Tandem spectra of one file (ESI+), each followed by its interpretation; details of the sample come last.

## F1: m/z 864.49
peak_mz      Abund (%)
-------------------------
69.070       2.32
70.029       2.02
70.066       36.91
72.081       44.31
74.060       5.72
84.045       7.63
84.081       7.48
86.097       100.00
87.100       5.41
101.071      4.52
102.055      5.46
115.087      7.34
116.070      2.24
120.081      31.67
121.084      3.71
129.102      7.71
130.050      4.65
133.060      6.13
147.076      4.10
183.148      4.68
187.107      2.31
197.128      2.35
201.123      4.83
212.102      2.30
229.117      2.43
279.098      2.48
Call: Small ions: 120.081 C8H10N+, 115.087 C5H11N2O+, 102.055 C4H8NO2+, 86.097 C5H12N+, 84.081 C5H10N+, 84.045 C4H6NO+, 74.060 C3H8NO+, 72.081 C4H10N+, 70.066 C4H8N+. No formula scored well. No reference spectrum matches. RT 646 s.

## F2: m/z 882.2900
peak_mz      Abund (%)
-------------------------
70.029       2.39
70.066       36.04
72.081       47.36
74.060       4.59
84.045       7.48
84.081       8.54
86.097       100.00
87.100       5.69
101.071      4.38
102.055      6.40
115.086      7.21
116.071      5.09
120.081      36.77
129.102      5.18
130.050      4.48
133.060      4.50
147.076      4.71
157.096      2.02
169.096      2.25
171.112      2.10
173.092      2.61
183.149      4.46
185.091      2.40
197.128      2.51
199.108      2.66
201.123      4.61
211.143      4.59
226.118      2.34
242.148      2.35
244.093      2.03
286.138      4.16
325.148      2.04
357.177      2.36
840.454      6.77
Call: Small ions: 120.081 C8H10N+, 116.071 C5H10NO2+, 115.086 C5H11N2O+, 102.055 C4H8NO2+, 86.097 C5H12N+, 84.081 C5H10N+, 84.045 C4H6NO+, 72.081 C4H10N+, 70.066 C4H8N+. No formula scored well. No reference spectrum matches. RT 650 s.

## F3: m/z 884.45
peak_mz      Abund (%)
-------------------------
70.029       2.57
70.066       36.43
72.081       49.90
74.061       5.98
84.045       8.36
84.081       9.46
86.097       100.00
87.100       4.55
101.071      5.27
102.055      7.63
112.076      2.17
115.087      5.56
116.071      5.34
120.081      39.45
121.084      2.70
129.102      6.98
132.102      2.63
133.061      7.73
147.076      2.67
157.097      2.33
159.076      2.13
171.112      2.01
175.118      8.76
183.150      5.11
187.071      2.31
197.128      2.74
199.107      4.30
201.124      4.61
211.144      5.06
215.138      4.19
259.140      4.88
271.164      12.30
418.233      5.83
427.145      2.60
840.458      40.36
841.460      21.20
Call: Small ions: 129.102 C6H13N2O+, 120.081 C8H10N+, 116.071 C5H10NO2+, 115.087 C5H11N2O+, 102.055 C4H8NO2+, 101.071 C4H9N2O+, 86.097 C5H12N+, 84.081 C5H10N+, 84.045 C4H6NO+, 74.061 C3H8NO+, 72.081 C4H10N+, 70.066 C4H8N+. No formula scored well. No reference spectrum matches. RT 651 s.

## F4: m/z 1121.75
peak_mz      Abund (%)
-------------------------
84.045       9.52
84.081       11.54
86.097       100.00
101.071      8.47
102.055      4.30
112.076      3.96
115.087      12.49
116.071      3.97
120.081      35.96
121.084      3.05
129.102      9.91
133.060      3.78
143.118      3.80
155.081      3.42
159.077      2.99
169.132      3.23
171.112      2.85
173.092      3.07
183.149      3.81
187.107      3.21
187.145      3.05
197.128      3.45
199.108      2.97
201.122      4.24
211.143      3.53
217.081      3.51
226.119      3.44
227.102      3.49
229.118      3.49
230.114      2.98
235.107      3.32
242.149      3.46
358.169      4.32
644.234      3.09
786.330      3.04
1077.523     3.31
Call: Small ions: 120.081 C8H10N+, 115.087 C5H11N2O+, 101.071 C4H9N2O+, 86.097 C5H12N+, 84.081 C5H10N+, 84.045 C4H6NO+. No formula scored well. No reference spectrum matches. RT 652 s.

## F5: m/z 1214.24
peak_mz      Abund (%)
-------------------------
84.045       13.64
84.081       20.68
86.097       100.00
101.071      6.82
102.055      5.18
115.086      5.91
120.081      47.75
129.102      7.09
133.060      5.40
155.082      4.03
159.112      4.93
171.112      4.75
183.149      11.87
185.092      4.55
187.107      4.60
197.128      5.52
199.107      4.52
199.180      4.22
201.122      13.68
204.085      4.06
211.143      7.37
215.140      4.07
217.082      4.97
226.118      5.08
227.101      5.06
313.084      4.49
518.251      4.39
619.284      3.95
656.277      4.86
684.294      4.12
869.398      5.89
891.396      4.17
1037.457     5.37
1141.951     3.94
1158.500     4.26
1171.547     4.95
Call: Small ions: 120.081 C8H10N+, 115.086 C5H11N2O+, 102.055 C4H8NO2+, 101.071 C4H9N2O+, 86.097 C5H12N+, 84.081 C5H10N+, 84.045 C4H6NO+. No formula scored well. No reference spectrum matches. RT 652 s.

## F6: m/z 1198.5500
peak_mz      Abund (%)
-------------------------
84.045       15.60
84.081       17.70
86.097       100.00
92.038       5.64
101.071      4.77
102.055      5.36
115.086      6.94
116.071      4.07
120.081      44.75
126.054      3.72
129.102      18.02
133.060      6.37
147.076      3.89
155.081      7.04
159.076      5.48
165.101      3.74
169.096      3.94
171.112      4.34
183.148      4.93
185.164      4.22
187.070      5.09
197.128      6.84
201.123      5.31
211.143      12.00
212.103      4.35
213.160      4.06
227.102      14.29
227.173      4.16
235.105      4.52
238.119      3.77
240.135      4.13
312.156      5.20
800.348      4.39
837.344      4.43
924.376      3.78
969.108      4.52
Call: Small ions: 159.076 C6H11N2O3+, 120.081 C8H10N+, 115.086 C5H11N2O+, 102.055 C4H8NO2+, 86.097 C5H12N+, 84.081 C5H10N+, 84.045 C4H6NO+. No formula scored well. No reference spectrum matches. RT 652 s.

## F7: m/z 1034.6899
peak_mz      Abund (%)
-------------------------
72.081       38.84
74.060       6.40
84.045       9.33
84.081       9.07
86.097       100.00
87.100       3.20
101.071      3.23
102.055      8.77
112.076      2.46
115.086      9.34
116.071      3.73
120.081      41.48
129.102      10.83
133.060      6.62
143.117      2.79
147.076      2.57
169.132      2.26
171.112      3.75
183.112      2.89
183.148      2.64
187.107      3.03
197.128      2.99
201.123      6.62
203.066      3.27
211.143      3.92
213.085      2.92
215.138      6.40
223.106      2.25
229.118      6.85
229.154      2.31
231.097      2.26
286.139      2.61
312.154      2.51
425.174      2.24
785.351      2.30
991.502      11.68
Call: Small ions: 120.081 C8H10N+, 115.086 C5H11N2O+, 102.055 C4H8NO2+, 86.097 C5H12N+, 84.081 C5H10N+, 84.045 C4H6NO+, 74.060 C3H8NO+, 72.081 C4H10N+. No formula scored well. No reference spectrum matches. RT 653 s.

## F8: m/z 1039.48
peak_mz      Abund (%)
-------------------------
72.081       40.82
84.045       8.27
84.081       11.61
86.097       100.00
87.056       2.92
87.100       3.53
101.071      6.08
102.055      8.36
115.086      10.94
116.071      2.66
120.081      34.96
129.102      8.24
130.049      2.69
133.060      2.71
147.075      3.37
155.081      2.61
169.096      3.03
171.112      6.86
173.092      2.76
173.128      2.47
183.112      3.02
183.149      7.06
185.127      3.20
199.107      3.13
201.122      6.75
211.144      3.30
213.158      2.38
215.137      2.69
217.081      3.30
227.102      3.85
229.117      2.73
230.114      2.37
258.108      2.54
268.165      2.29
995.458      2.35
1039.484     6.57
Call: Small ions: 120.081 C8H10N+, 115.086 C5H11N2O+, 102.055 C4H8NO2+, 101.071 C4H9N2O+, 86.097 C5H12N+, 84.081 C5H10N+, 84.045 C4H6NO+, 72.081 C4H10N+. No formula scored well. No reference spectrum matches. RT 653 s.

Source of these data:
Organism: Nostoc punctiforme
Mass spectrometer: Q Exactive
Preparation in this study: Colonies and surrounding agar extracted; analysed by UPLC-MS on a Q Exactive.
Run details: strain: ATCC 29133 (PCC 73102); genotype: pks2 knockout; extract: agar surrounding colonies
Title: Nostoc punctiforme ATCC 29133
